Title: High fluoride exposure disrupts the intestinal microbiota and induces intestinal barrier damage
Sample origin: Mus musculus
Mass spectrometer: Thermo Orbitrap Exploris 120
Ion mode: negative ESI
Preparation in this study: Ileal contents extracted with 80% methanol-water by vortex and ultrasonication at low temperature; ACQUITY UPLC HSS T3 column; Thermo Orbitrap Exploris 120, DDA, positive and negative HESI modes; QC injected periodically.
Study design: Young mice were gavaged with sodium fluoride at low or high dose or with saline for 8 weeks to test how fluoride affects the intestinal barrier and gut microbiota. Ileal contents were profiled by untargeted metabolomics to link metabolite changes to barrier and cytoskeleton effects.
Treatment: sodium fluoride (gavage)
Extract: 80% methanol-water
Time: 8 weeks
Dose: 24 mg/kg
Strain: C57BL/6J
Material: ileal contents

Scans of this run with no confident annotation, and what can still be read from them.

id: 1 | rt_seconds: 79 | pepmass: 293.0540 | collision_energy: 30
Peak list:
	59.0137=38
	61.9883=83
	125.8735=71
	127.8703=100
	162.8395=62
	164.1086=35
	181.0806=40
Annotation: Composition C10H14ClN2O6-; not identified further. This scan alone may not settle the call. Some main peaks are unassigned, so the spectrum may be mixed.

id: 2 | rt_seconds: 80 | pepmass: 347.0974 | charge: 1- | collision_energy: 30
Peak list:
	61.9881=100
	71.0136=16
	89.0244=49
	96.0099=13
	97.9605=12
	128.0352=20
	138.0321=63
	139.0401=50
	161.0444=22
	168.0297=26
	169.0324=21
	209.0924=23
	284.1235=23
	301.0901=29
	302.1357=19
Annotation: Composition C14H19O10-; not identified further. This scan alone may not settle the call. Some main peaks are unassigned, so the spectrum may be mixed.

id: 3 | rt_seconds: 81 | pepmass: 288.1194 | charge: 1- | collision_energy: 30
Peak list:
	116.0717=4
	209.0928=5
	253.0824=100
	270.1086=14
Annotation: [M-H]- of C11H19N3O6; a weak lead is Asp-Gly-Val, CC(C)C(NC(=O)CNC(=O)C(N)CC(=O)O)C(=O)O or something close to it.
Candidates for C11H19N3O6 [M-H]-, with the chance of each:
- Asp-Gly-Val, CC(C)C(NC(=O)CNC(=O)C(N)CC(=O)O)C(=O)O (0.68)
- other (0.32)
Peak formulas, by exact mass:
- 209.0928 C10H13N2O3- (loss of CH5NO3)
- 253.0824 C11H13N2O5- (loss of H2O + NH3)
- 270.1086 C11H16N3O5- (loss of H2O)

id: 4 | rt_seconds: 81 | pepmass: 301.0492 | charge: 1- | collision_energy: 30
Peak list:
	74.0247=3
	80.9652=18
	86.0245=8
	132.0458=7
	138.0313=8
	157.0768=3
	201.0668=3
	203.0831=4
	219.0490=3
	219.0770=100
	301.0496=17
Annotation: Best ion formula, uncertain: C11H13N2O6S-.
Peak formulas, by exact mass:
- 80.9652 HO3S-
- 86.0245 C3H4NO2-
- 132.0458 C8H6NO- (loss of C3H7NO5S)
- 219.0770 C11H11N2O3- (loss of H2O3S)
- 301.0496 C11H13N2O6S- (precursor)

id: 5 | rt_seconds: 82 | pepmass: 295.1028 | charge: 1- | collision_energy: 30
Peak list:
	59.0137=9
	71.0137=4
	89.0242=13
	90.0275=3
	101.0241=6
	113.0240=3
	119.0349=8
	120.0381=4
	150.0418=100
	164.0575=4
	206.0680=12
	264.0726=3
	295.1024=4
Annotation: Composition C11H19O9-; not identified further. This scan alone may not settle the call. Some main peaks are unassigned, so the spectrum may be mixed.

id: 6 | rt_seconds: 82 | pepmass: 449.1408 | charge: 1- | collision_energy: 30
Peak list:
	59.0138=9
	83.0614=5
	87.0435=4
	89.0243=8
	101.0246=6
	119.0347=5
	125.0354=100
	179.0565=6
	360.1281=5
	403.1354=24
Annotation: Best ion formula, uncertain: C17H25N2O12-.
Peak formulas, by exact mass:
- 59.0138 C2H3O2-
- 83.0614 C4H7N2-
- 89.0243 C3H5O3-
- 101.0246 C4H5O3-
- 119.0347 C4H7O4-
- 125.0354 C5H5N2O2-
- 179.0565 C6H11O6-
- 403.1354 C16H23N2O10- (loss of CH2O2)

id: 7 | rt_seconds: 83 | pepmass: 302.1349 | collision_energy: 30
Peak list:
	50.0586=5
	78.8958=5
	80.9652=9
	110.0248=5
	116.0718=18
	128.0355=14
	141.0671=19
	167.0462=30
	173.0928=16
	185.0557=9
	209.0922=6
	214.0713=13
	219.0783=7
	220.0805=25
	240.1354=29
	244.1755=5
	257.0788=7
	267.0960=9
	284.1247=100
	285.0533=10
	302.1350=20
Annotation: [M-H]- of C12H21N3O6; a weak lead is Glu-Gly-Val, CC(C)C(NC(=O)CNC(=O)C(N)CCC(=O)O)C(=O)O or something close to it.
Candidates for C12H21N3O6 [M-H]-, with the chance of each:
- Glu-Gly-Val, CC(C)C(NC(=O)CNC(=O)C(N)CCC(=O)O)C(=O)O (0.34)
- other (0.66)
Peak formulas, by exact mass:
- 110.0248 C5H4NO2- (loss of C7H16N2O4)
- 116.0718 C5H10NO2- (loss of C7H10N2O4)
- 128.0355 C5H6NO3- (loss of C7H14N2O3)
- 141.0671 C6H9N2O2- (loss of C6H11NO4)
- 167.0462 C7H7N2O3- (loss of C5H13NO3)
- 173.0928 C7H13N2O3- (loss of C5H7NO3)
- 185.0557 C7H9N2O4- (loss of C5H11NO2)
- 209.0922 C10H13N2O3- (loss of C2H7NO3)
- 214.0713 C9H12NO5- (loss of C3H8N2O)
- 240.1354 C11H18N3O3- (loss of CH2O3)
- 284.1247 C12H18N3O5- (loss of H2O)
- 302.1350 C12H20N3O6- (precursor)

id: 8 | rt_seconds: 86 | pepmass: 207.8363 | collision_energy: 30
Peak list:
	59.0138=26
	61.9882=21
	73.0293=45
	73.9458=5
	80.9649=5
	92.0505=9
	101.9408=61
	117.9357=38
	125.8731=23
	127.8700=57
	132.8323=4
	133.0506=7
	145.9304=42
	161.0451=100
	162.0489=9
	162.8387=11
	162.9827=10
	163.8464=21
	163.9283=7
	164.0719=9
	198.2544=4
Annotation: Likely inorganic or metal-containing ion. The spectrum may be mixed.

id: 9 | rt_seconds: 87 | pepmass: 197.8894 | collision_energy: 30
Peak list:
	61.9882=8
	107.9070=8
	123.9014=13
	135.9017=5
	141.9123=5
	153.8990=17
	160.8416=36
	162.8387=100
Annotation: Likely inorganic or metal-containing ion. The spectrum may be mixed.

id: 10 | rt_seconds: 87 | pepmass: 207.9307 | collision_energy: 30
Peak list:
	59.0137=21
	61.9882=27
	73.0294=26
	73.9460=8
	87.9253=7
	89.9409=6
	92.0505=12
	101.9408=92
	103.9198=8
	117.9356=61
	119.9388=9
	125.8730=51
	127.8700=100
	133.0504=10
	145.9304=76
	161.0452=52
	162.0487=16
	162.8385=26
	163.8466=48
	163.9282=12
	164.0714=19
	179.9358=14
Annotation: Likely inorganic or metal-containing ion. The spectrum may be mixed.

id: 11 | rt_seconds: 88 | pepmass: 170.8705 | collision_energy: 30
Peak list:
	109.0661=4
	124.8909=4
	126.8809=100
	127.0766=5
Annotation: Likely inorganic or metal-containing ion.

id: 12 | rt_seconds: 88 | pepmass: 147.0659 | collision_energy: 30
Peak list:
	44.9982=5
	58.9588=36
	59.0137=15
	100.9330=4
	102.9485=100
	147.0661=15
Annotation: Composition C6H11O4-; not identified further. Another ion of the same compound would help confirm this. Some main peaks are unassigned, so the spectrum may be mixed. The spectrum may be mixed.

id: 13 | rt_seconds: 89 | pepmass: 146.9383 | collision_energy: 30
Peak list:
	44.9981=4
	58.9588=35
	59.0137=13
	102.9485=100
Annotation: Likely iron adduct ion: FeC2H3O4-.

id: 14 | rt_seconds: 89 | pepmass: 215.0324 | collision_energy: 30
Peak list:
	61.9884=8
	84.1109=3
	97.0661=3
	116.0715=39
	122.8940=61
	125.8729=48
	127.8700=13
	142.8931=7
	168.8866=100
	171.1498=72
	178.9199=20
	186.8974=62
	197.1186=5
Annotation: Likely inorganic or metal-containing ion. The spectrum may be mixed.

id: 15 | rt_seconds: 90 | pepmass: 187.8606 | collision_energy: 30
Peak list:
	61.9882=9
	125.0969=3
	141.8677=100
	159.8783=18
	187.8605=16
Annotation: Likely inorganic or metal-containing ion.

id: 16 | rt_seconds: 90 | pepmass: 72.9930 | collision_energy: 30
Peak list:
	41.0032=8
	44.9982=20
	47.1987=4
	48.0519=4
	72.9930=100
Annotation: Composition C2HO3-; not identified further.
Candidates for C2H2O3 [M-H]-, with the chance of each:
- glyoxylate, O=CC(=O)O (0.21)
- other (0.79)
Peak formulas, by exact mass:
- 44.9982 CHO2- (loss of CO)
- 72.9930 C2HO3- (precursor)

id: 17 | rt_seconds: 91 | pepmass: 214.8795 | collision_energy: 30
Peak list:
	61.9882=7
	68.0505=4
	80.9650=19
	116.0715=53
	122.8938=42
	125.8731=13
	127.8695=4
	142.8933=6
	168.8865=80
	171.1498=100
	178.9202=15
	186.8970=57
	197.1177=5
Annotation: Likely inorganic or metal-containing ion. The spectrum may be mixed.

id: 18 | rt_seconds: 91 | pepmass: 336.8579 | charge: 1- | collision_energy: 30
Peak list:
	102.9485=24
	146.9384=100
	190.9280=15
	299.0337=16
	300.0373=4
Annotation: Likely inorganic or metal-containing ion.

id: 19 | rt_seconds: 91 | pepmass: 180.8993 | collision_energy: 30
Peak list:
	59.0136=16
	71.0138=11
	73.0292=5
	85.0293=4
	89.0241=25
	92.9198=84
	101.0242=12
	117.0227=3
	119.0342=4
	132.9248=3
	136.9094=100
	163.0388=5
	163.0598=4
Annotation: Likely inorganic or metal-containing ion.

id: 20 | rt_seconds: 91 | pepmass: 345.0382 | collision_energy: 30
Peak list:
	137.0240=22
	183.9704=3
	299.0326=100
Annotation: Mass differences fit CH2O2 to 299.0326. Tentative formulas, best first: C14H14ClO8-, score 0.12. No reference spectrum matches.

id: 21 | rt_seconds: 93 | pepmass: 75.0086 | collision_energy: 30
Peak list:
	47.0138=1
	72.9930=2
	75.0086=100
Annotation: Composition C2H3O3-; not identified further. This scan alone may not settle the call.

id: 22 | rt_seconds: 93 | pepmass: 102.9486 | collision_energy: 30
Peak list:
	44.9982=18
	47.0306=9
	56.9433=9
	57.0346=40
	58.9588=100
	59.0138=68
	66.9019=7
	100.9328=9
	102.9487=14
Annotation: Mass differences fit CO2 to 58.9588. No confident formula. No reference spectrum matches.
